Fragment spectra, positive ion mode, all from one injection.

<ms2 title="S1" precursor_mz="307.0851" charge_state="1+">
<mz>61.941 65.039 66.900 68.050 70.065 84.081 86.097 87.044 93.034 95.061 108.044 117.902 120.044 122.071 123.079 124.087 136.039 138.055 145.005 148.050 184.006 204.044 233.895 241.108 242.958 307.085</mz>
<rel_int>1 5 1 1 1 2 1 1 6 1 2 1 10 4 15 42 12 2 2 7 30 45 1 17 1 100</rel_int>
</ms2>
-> Likely Cc1cc(C)nc(NS(=O)(=O)c2ccc(NC=O)cc2)n1 (C13H14N4O3S, [M+H]+). Class: Benzene and substituted derivatives. Estimated probability 0.73. RT 141 s.
Annotated peaks: m/z 65.039 C5H5+; m/z 84.081 C5H10N+; m/z 93.034 C6H5O+; m/z 108.044 C6H6NO+; m/z 120.044 C7H6NO+; m/z 122.071 C6H8N3+; m/z 123.079 C6H9N3+•; m/z 124.087 C6H10N3+; m/z 136.039 C7H6NO2+; m/z 138.055 C7H8NO2+; m/z 148.050 C7H6N3O+; m/z 184.006 C7H6NO3S+; m/z 204.044 C6H10N3O3S+; m/z 241.108 C13H13N4O+ (loss of H2O2S); m/z 307.085 C13H15N4O3S+ precursor
Possible structures for C13H14N4O3S [M+H]+ (probability): Cc1cc(C)nc(NS(=O)(=O)c2ccc(NC=O)cc2)n1 (73%); none of these (27%)

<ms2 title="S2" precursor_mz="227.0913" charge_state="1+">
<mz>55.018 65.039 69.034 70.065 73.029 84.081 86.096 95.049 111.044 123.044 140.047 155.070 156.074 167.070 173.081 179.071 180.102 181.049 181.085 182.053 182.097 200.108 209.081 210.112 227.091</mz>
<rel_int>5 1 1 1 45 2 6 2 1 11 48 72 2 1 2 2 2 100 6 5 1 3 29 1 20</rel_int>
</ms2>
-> Likely COc1cc(C(=O)CCO)cc(OC)c1O (C11H14O5, [M+H]+). Class: Organooxygen compounds. Estimated probability 0.73. RT 140 s.
Annotated peaks: m/z 55.018 C3H3O+; m/z 73.029 C3H5O2+; m/z 123.044 C7H7O2+; m/z 140.047 C7H8O3+•; m/z 155.070 C8H11O3+ (loss of C3H4O2); m/z 181.049 C9H9O4+ (loss of C2H6O); m/z 181.085 C10H13O3+ (loss of CH2O2); m/z 209.081 C11H13O4+ (loss of H2O); m/z 227.091 C11H15O5+ precursor
Possible structures for C11H14O5 [M+H]+ (probability): COc1cc(C(=O)CCO)cc(OC)c1O (73%); none of these (27%)

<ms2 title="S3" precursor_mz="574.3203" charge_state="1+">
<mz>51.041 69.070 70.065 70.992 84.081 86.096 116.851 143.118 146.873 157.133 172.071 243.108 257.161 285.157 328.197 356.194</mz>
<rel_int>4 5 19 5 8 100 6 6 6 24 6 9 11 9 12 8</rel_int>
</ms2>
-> Likely formula C24H43N7O9 ([M+H]+, ion C24H44N7O9+). Estimated probability 0.85. RT 138 s.
Annotated peaks: m/z 69.070 C5H9+; m/z 70.065 C4H8N+; m/z 84.081 C5H10N+; m/z 86.096 C5H12N+; m/z 143.118 C7H15N2O+; m/z 157.133 C8H17N2O+; m/z 172.071 C6H10N3O3+; m/z 257.161 C11H21N4O3+

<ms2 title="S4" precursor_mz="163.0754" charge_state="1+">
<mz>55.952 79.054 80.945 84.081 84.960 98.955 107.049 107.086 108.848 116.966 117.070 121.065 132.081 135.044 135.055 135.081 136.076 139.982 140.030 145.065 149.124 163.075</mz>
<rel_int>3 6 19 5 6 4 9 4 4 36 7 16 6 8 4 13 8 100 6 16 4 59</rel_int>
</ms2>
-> The ion is C10H11O2+. Another ion of the same compound would help confirm this. RT 134 s.

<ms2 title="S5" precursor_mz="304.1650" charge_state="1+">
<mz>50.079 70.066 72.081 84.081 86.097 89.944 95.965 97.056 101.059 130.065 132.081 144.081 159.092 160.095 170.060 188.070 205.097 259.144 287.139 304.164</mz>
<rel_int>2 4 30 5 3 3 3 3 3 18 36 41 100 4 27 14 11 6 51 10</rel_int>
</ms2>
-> [M+H]+ of C16H21N3O3; probably tryptophylvaline, CC(C)C(NC(=O)C(N)Cc1c[nH]c2ccccc12)C(=O)O or a near isomer. Class: Carboxylic acids and derivatives. Estimated probability 0.74. RT 139 s.
Annotated peaks: m/z 72.081 C4H10N+; m/z 84.081 C5H10N+; m/z 130.065 C9H8N+; m/z 132.081 C9H10N+; m/z 144.081 C10H10N+; m/z 159.092 C10H11N2+; m/z 170.060 C11H8NO+; m/z 188.070 C11H10NO2+; m/z 205.097 C11H13N2O2+ (loss of C5H9NO); m/z 259.144 C15H19N2O2+ (loss of CH3NO); m/z 287.139 C16H19N2O3+ (loss of NH3); m/z 304.164 C16H22N3O3+ precursor
Possible structures for C16H21N3O3 [M+H]+ (probability): tryptophylvaline, CC(C)C(NC(=O)C(N)Cc1c[nH]c2ccccc12)C(=O)O (74%); none of these (26%)

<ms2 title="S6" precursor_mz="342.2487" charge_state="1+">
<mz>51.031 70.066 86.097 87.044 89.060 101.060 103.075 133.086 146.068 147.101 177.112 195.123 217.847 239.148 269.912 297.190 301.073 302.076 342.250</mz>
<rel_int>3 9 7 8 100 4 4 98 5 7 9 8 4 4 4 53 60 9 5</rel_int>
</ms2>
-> Likely formula C15H32O7 ([M+NH4]+, ion C15H36NO7+). A better scan would help confirm this. Estimated probability 0.73. RT 140 s.
Annotated peaks: m/z 87.044 C4H7O2+; m/z 89.060 C4H9O2+; m/z 103.075 C5H11O2+; m/z 133.086 C6H13O3+; m/z 147.101 C7H15O3+; m/z 177.112 C8H17O4+; m/z 195.123 C8H19O5+; m/z 297.190 C13H29O7+ (loss of C2H7N); m/z 342.250 C15H36NO7+ precursor
Possible structures for C15H32O7 [M+NH4]+ (probability): CC(C)OCCOCCOCCOCCOCCOCCO (10%); CCCOCCOCCOCCOCCOCCOCCO (3%); none of these (87%)

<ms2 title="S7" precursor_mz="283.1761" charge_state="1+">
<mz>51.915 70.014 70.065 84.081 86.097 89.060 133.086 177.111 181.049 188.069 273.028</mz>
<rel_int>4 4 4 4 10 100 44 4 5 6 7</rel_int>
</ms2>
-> Best ion formula, uncertain: C12H27O7+. Possibly formed in the source. Estimated probability 0.78. RT 134 s.
Annotated peaks: m/z 89.060 C4H9O2+; m/z 133.086 C6H13O3+; m/z 177.111 C8H17O4+

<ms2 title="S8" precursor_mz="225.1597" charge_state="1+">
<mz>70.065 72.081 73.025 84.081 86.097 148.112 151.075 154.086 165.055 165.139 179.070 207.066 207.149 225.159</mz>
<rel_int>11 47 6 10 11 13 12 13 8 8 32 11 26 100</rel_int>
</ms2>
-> Tentatively 4-[2-(4-aminobutylamino)ethyl]benzene-1,2-diol, NCCCCNCCc1ccc(O)c(O)c1 (C12H20N2O2, [M+H]+). Estimated probability 0.58. RT 137 s.
Annotated peaks: m/z 70.065 C4H8N+; m/z 72.081 C4H10N+; m/z 84.081 C5H10N+; m/z 86.097 C5H12N+; m/z 148.112 C10H14N+ (loss of C2H7NO2); m/z 151.075 C9H11O2+ (loss of C3H10N2); m/z 154.086 C8H12NO2+ (loss of C4H9N); m/z 165.139 C10H17N2+ (loss of C2H4O2); m/z 207.149 C12H19N2O+ (loss of H2O); m/z 225.159 C12H21N2O2+ precursor
Possible structures for C12H20N2O2 [M+H]+ (probability): 4-[2-(4-aminobutylamino)ethyl]benzene-1,2-diol, NCCCCNCCc1ccc(O)c(O)c1 (58%); 4-[(4-aminobutylamino)methyl]-2-methoxyphenol, COc1cc(CNCCCCN)ccc1O (5%); CC(=O)NCCCCCNCc1ccco1 (4%); N-[4-[[(E)-but-2-enoyl]amino]butyl]but-2-enamide, CC=CC(=O)NCCCCNC(=O)C=CC (3%); CC=CC=CC(=O)NCCCCNC(C)=O (in silico) (3%); none of these (27%)

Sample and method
Organism or sample type: Homo sapiens
MS platform: Q Exactive
Material: saliva
Time: waking
Extract: 80% methanol
Title: SEED - Saliva Dataset
